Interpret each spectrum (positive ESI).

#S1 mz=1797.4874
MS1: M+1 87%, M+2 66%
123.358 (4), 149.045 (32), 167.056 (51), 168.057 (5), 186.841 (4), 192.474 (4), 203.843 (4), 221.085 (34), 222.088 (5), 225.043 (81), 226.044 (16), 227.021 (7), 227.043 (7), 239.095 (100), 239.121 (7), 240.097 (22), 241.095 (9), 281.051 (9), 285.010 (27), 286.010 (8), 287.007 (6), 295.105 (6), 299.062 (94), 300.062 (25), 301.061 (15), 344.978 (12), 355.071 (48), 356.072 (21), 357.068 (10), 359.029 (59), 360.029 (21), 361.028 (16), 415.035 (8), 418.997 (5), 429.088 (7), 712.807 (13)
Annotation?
Likely siloxane background ion. Elutes at 4.1 min.

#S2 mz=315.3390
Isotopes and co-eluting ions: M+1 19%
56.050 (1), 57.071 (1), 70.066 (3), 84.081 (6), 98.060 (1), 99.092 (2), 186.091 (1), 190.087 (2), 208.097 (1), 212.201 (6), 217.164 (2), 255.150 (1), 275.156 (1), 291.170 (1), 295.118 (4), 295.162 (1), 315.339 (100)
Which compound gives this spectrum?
Fragments with one fitting formula: 99.092 C5H11N2+, 98.060 C5H8NO+, 84.081 C5H10N+, 70.066 C4H8N+, 57.071 C4H9+, 56.050 C3H6N+. Possible markers: 84.081 (lysine or pipecolate immonium), 70.066 (proline immonium). Elutes at 3.7 min.

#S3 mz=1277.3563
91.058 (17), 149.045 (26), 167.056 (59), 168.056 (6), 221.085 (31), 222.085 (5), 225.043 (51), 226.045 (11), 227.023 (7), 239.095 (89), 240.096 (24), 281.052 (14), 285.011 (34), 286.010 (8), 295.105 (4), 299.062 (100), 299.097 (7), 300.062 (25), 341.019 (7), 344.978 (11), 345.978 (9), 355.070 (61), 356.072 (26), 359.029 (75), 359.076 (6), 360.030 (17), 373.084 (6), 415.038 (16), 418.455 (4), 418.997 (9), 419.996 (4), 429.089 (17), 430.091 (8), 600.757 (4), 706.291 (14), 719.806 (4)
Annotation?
Fragments with one fitting formula: 168.056 C10H6N3+, 149.045 C5H9O5+. Elutes at 3.8 min.

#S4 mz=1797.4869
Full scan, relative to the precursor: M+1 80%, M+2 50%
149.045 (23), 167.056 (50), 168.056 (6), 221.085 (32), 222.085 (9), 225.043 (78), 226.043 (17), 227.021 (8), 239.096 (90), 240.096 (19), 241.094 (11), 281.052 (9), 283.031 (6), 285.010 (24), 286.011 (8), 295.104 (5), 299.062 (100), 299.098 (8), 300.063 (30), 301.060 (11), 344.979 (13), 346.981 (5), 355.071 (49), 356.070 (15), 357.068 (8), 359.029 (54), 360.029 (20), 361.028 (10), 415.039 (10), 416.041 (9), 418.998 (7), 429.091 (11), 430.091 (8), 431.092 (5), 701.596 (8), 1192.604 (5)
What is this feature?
Likely siloxane background ion. Elutes at 2.6 min.

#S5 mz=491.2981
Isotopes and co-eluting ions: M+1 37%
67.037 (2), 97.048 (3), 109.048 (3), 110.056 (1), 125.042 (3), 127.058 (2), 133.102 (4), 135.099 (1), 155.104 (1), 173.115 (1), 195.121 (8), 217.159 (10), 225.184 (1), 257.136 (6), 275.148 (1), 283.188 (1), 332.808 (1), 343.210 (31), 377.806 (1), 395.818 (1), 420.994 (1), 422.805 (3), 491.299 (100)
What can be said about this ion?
Fragments with one fitting formula: 133.102 C10H13+. Elutes at 3.1 min.

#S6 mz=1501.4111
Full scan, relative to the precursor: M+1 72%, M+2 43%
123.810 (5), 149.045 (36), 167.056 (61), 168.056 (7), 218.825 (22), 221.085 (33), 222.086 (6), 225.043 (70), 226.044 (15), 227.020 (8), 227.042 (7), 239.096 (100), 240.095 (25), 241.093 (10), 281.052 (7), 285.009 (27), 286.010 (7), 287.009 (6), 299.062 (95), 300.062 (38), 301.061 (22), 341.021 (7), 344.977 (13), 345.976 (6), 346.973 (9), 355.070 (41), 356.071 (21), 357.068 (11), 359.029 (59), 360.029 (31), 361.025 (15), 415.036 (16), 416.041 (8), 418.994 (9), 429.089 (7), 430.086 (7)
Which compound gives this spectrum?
Likely siloxane background ion. Elutes at 3.1 min.

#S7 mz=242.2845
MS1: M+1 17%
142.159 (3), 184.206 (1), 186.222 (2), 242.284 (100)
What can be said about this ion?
Tentatively Tetrabutylammonium, CCCC[N+](CCCC)(CCCC)CCCC (C16H36N, [M]+). Class: Organonitrogen compounds. Elutes at 3.7 min.
Assigned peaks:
142.159: C9H20N+
184.206: C12H26N+
186.222: C12H28N+
242.284: precursor
Ranked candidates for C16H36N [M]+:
54% Tetrabutylammonium, CCCC[N+](CCCC)(CCCC)CCCC
46% not listed

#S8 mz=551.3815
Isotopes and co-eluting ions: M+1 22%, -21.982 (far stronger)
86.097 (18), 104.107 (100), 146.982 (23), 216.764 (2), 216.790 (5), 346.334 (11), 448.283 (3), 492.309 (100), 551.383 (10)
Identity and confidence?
Losses from the precursor: C3H9N to 492.309. Fragments with one fitting formula: 104.107 C5H14NO+, 86.097 C5H12N+. Possible markers: 104.107 (choline). Elutes at 3.5 min.

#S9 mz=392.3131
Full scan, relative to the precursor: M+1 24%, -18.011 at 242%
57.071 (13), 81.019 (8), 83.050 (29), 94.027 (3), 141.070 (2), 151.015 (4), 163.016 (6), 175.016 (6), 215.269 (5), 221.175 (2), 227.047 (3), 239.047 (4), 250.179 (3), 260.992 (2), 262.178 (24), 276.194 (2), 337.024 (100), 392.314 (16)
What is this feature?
Fragments with one fitting formula: 83.050 C5H7O+, 57.071 C4H9+. Elutes at 3.3 min.

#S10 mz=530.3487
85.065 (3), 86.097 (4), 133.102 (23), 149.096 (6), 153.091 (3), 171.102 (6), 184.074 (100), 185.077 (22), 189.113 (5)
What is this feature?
Fragments with one fitting formula: 149.096 C10H13O+, 133.102 C10H13+. The spectrum may be mixed. Elutes at 3.1 min.

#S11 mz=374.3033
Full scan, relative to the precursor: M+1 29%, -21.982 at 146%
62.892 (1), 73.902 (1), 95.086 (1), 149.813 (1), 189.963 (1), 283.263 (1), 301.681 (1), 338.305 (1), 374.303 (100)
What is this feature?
Ion formula C22H41NNaO2+; adduct and structure open. Another ion of the same compound would help confirm this. Elutes at 3.9 min.

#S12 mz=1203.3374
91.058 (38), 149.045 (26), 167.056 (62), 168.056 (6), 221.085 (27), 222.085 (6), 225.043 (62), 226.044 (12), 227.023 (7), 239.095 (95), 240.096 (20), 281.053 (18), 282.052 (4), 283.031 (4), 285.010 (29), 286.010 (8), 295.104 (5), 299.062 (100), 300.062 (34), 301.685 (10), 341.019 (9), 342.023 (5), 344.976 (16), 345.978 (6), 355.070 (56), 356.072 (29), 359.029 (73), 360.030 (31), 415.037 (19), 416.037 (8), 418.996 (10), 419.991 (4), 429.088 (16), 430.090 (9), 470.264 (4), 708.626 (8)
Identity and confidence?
Fragments with one fitting formula: 168.056 C10H6N3+, 149.045 C5H9O5+. Elutes at 3.8 min.

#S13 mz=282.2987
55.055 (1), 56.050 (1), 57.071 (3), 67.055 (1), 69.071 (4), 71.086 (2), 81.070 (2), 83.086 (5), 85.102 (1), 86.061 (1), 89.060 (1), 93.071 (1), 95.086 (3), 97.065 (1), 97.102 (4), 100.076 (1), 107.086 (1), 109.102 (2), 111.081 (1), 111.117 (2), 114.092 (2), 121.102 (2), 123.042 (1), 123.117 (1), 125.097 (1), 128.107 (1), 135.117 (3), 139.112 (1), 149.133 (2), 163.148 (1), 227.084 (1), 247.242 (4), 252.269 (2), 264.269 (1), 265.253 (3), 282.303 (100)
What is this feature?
Fragments with one fitting formula: 81.070 C6H9+, 71.086 C5H11+, 69.071 C5H9+, 67.055 C5H7+, 57.071 C4H9+, 56.050 C3H6N+, 55.055 C4H7+. The spectrum may be mixed. Elutes at 2.7 min.

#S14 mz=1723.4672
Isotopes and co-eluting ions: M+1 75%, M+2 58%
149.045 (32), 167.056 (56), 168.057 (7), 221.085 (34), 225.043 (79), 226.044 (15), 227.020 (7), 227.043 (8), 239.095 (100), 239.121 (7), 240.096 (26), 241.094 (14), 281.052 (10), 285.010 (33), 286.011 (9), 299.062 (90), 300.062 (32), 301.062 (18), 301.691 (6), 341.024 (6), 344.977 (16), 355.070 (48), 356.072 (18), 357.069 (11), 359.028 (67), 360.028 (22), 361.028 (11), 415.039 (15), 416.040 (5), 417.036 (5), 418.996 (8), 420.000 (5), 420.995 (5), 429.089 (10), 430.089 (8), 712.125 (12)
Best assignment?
Likely siloxane background ion. Elutes at 4.1 min.

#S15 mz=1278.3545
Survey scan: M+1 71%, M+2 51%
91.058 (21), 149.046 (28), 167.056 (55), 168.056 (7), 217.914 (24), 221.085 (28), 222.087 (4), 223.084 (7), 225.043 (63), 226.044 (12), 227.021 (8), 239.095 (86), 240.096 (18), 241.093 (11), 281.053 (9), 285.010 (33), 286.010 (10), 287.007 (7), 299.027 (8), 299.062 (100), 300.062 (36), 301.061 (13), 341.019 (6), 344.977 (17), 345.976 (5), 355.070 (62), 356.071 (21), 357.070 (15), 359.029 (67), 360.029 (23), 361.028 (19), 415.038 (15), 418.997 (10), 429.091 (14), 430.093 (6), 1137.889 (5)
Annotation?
Likely siloxane background ion. Elutes at 4.2 min.

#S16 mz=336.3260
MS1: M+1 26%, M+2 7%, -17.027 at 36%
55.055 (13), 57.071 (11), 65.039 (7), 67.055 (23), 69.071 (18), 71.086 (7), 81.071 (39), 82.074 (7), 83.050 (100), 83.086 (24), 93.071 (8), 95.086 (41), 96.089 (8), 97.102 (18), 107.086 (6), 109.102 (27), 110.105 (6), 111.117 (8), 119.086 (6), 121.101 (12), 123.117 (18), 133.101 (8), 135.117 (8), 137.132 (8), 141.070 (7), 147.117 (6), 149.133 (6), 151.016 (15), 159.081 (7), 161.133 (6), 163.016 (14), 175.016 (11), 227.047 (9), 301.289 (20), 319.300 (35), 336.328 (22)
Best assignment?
Tentative composition C22H42NO+. The call may need more than this one scan. Elutes at 3.4 min.
Assigned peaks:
55.055: C4H7+
57.071: C4H9+
65.039: C5H5+
67.055: C5H7+
69.071: C5H9+
71.086: C5H11+
81.071: C6H9+
83.050: C5H7O+
83.086: C6H11+
93.071: C7H9+
95.086: C7H11+
97.102: C7H13+
107.086: C8H11+
109.102: C8H13+
111.117: C8H15+
119.086: C9H11+
121.101: C9H13+
123.117: C9H15+
133.101: C10H13+
135.117: C10H15+
137.132: C10H17+
147.117: C11H15+
149.133: C11H17+
161.133: C12H17+
301.289: C22H37+
319.300: C22H39O+
336.328: precursor

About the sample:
Organism: Danio rerio
Acquired on: Thermo Q Exactive HF-X Orbitrap
Time: 4 weeks
Method: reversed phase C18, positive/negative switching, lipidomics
Genotype: tango2 mutant
Material: muscle
Run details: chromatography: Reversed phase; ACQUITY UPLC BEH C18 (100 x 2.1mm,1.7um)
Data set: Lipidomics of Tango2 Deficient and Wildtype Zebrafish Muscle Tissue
